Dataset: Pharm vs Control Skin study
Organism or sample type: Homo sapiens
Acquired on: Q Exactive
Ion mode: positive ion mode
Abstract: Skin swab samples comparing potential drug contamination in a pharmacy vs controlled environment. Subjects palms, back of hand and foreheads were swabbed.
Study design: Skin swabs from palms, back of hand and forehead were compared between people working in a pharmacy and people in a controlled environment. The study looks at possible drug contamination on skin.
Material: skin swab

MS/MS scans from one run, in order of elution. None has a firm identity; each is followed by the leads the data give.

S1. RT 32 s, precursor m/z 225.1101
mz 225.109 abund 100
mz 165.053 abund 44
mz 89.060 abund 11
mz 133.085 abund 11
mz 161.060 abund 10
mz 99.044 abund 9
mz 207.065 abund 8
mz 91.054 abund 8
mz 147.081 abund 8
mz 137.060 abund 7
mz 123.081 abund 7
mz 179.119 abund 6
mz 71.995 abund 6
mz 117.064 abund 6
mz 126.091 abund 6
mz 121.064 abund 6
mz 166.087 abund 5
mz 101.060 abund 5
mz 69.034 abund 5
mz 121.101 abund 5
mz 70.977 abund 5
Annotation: Best ion formula, uncertain: C10H18NaO4+. A better scan would help confirm this.
Peak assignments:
  69.034 = C4H5O+ (C6H13NaO3 lost)
  89.060 = C4H9O2+ (C6H9NaO2 lost)
  91.054 = C7H7+ (C3H11NaO4 lost)
  99.044 = C5H7O2+ (C5H11NaO2 lost)
  101.060 = C5H9O2+ (C5H9NaO2 lost)
  121.064 = C8H9O+ (C2H9NaO3 lost)
  121.101 = C9H13+ (CH5NaO4 lost)
  123.081 = C8H11O+ (C2H7NaO3 lost)
  133.085 = C6H13O3+ (C4H5NaO lost)
  137.060 = C8H9O2+ (C2H9NaO2 lost)
  147.081 = C10H11O+ (H7NaO3 lost)
  165.053 = C7H10NaO3+ (C3H8O lost)
  225.109 = C10H18NaO4+ precursor

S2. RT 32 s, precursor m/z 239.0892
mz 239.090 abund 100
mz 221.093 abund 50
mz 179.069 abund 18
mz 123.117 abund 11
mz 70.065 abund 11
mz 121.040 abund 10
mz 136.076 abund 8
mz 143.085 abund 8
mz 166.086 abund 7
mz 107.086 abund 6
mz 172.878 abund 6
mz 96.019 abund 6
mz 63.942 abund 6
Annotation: Mass differences fit C2H4O2 to 179.069. Fragments with one fitting formula: 136.076 C8H10NO+, 107.086 C8H11+, 70.065 C4H8N+.

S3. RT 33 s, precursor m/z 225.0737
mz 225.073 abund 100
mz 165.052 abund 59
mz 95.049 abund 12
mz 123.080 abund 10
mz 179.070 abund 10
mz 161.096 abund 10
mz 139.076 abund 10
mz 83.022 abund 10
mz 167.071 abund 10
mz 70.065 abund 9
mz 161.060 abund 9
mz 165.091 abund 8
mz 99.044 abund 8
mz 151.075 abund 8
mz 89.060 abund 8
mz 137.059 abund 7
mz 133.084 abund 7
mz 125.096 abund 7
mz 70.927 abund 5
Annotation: Mass differences fit C2H4O2 to 165.052. Fragments with one fitting formula: 125.096 C8H13O+, 123.080 C8H11O+, 99.044 C5H7O2+, 95.049 C6H7O+, 89.060 C4H9O2+, 70.065 C4H8N+.

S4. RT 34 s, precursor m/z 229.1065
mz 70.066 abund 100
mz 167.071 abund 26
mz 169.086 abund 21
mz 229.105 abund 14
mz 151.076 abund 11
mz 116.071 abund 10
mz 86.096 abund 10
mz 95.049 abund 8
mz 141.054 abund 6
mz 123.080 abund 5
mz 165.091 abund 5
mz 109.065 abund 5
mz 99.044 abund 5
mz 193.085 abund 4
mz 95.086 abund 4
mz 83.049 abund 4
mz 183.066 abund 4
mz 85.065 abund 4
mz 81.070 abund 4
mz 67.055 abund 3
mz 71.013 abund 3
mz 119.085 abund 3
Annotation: Mass differences fit C2H4O2 to 169.086. Fragments with one fitting formula: 169.086 C9H13O3+, 167.071 C9H11O3+, 151.076 C9H11O2+, 109.065 C7H9O+, 95.049 C6H7O+, 86.096 C5H12N+, 70.066 C4H8N+.

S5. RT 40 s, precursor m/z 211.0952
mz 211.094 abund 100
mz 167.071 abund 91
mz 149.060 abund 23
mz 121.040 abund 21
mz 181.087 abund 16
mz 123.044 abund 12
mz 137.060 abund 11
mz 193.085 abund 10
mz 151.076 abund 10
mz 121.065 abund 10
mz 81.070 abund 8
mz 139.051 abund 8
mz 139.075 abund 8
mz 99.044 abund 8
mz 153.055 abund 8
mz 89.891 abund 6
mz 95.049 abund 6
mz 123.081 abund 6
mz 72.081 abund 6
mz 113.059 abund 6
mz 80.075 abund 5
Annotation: Mass differences fit H2O to 193.085. Fragments with one fitting formula: 167.071 C9H11O3+, 153.055 C8H9O3+, 139.051 C6H7N2O2+, 137.060 C8H9O2+, 123.081 C8H11O+, 123.044 C7H7O2+, 121.065 C8H9O+, 99.044 C5H7O2+, 95.049 C6H7O+, 81.070 C6H9+, 72.081 C4H10N+.

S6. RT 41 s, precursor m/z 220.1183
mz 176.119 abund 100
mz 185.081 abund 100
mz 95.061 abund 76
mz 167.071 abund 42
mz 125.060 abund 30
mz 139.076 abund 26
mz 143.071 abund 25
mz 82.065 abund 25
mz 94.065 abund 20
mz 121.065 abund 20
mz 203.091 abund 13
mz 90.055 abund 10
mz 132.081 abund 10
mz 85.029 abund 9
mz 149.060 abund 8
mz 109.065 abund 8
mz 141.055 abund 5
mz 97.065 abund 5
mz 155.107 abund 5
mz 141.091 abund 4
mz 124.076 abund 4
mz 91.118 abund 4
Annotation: The ion is C9H18NO5+. A better scan would help confirm this.
Peak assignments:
  85.029 = C4H5O2+ (C5H13NO3 lost)
  109.065 = C7H9O+ (C2H9NO4 lost)
  121.065 = C8H9O+ (CH9NO4 lost)
  125.060 = C7H9O2+ (C2H9NO3 lost)
  139.076 = C8H11O2+ (CH7NO3 lost)
  141.055 = C7H9O3+ (C2H9NO2 lost)
  141.091 = C8H13O2+ (CH5NO3 lost)
  143.071 = C7H11O3+ (C2H7NO2 lost)
  149.060 = C9H9O2+ (H9NO3 lost)
  167.071 = C9H11O3+ (2 H2O + NH3 lost)
  185.081 = C9H13O4+ (H2O + NH3 lost)
  203.091 = C9H15O5+ (NH3 lost)

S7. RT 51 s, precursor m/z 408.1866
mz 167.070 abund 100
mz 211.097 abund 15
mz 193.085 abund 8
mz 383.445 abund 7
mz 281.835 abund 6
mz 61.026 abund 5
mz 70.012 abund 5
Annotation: [M+NH4]+ of C17H26O10; a weak lead is COc1cc(CC(O)CO)cc(OC)c1OC1OC(CO)C(O)C(O)C1O or something close to it.
Peak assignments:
  167.070 = C9H11O3+
  211.097 = C11H15O4+ (C6H15NO6 lost)
Possible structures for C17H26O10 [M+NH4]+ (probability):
  COc1cc(CC(O)CO)cc(OC)c1OC1OC(CO)C(O)C(O)C1O: 0.50
  Todatriol glucoside, COc1cc(CC(O)COC2OC(CO)C(O)C(O)C2O)cc(O)c1OC: 0.10
  COc1cc(CC(O)COC2OC(CO)C(O)C(O)C2O)cc(OC)c1O: 0.06
  other: 0.34

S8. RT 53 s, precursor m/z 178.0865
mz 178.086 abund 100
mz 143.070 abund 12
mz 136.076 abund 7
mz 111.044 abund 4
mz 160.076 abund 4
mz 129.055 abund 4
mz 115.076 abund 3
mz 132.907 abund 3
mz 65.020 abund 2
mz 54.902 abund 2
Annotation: Ion C10H12NO2+, likely [M+H]+ of C10H11NO2; structure open.
